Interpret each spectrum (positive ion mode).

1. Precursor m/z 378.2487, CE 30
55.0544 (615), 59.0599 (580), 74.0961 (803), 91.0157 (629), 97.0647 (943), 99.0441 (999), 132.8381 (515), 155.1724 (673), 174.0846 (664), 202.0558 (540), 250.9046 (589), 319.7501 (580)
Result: Ion formula probably C18H36NO7+. This scan alone may not settle the call. Some main peaks are unassigned, so the spectrum may be mixed. The spectrum may be mixed. tR 17.1 min.

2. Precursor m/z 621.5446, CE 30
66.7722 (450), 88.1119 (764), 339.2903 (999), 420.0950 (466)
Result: Ion formula probably C39H73O5+. Some main peaks are unassigned, so the spectrum may be mixed. The spectrum may be mixed. tR 17.1 min.

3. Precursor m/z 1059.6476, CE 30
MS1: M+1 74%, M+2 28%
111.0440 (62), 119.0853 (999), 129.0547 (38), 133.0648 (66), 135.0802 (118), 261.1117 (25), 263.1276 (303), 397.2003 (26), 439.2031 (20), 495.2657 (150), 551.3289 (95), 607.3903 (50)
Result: Small ions: 135.0802 C9H11O+, 119.0853 C9H11+, 111.0440 C6H7O2+. tR 17.1 min.

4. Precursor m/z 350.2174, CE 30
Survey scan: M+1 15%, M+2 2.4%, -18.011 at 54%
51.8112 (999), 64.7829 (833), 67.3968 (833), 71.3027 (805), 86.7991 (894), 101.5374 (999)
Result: Ion formula probably C16H32NO7+. This ion alone may not settle the call. Some main peaks are unassigned, so the spectrum may be mixed. tR 17.1 min.

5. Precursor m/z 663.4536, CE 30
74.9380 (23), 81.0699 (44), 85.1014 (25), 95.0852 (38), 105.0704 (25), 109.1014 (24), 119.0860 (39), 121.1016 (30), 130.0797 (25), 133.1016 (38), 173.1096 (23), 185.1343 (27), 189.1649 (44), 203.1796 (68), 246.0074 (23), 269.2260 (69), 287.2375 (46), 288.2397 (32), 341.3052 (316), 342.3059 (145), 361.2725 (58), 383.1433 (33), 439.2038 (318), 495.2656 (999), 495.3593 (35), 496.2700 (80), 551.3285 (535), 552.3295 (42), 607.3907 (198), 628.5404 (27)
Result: Likely Tris(2,4-di-tert-butylphenyl)phosphate, CC(C)(C)c1ccc(OP(=O)(Oc2ccc(C(C)(C)C)cc2C(C)(C)C)Oc2ccc(C(C)(C)C)cc2C(C)(C)C)c(C(C)(C)C)c1 (C42H63O4P, [M+H]+). The spectrum may be mixed. tR 17.1 min.
Chance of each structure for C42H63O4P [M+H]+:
Tris(2,4-di-tert-butylphenyl)phosphate, CC(C)(C)c1ccc(OP(=O)(Oc2ccc(C(C)(C)C)cc2C(C)(C)C)Oc2ccc(C(C)(C)C)cc2C(C)(C)C)c(C(C)(C)C)c1 (0.75)
tris(3,5-ditert-butylphenyl) phosphate, CC(C)(C)c1cc(OP(=O)(Oc2cc(C(C)(C)C)cc(C(C)(C)C)c2)Oc2cc(C(C)(C)C)cc(C(C)(C)C)c2)cc(C(C)(C)C)c1 (0.04)
not listed (0.21)

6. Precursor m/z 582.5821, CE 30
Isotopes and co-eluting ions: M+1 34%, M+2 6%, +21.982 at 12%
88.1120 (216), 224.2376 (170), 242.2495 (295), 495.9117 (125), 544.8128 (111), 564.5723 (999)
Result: Composition C37H76NO3+; not identified further. tR 17.1 min.

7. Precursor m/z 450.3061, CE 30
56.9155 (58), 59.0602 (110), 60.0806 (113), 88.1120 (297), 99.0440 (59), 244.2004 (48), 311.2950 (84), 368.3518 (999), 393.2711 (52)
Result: Ion formula probably C22H44NO8+. This ion alone may not settle the call. Some main peaks are unassigned, so the spectrum may be mixed. The spectrum may be mixed. tR 17.1 min.

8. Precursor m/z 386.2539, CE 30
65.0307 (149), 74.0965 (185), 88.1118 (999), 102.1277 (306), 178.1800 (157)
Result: Ion formula probably C20H36NO6+. This scan alone may not settle the call. The spectrum may be mixed. tR 17.1 min.

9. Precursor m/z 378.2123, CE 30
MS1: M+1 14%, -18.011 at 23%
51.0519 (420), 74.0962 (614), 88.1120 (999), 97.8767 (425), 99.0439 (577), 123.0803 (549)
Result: Composition C17H32NO8+; not identified further. This scan alone may not settle the call. tR 17.1 min.

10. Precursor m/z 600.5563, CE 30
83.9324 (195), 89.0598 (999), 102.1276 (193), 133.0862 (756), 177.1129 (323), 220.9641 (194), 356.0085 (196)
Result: Ion formula probably C36H74NO5+. The spectrum may be mixed. tR 17.1 min.

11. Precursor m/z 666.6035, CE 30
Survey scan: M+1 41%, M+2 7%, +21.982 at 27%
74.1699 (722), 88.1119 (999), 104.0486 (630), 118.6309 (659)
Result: Ion formula probably C41H80NO5+. This scan alone may not settle the call. tR 17.1 min.

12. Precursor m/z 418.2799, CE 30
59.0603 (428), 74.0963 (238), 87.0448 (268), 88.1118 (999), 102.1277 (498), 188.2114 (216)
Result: Small ions: 102.1277 C6H16N+, 88.1118 C5H14N+, 74.0963 C4H12N+, 59.0603 C2H7N2+. The spectrum may be mixed. tR 17.1 min.

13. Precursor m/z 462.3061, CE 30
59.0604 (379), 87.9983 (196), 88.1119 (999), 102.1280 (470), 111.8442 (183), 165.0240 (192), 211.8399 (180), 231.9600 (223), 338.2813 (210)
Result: Small ions: 102.1280 C6H16N+, 88.1119 C5H14N+, 59.0604 C2H7N2+. The spectrum may be mixed. tR 17.1 min.

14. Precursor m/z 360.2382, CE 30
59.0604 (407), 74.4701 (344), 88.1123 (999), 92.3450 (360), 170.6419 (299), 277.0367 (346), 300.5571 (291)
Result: Ion formula probably C18H34NO6+. This ion alone may not settle the call. Some main peaks are unassigned, so the spectrum may be mixed. The spectrum may be mixed. tR 17.1 min.

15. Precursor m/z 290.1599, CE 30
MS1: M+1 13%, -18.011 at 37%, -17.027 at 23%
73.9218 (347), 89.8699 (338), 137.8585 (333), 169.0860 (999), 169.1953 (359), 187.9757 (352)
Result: Composition C13H24NO6+; not identified further. This scan alone may not settle the call. Some main peaks are unassigned, so the spectrum may be mixed. tR 17.1 min.

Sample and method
Source: Caenorhabditis elegans
Instrument: Thermo Orbitrap ID-X Tribrid
Study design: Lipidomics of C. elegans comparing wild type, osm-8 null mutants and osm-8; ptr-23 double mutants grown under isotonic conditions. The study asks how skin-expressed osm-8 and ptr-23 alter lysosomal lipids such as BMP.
Sample metadata: genotype: osm-8(dr170) ptr-23(dr180) double mutant; time: day 1 adult; material: whole worms (day 1 adults); medium: NGM plates with OP50, 51 mM NaCl; method: positive mode lipidomics, C18
Study: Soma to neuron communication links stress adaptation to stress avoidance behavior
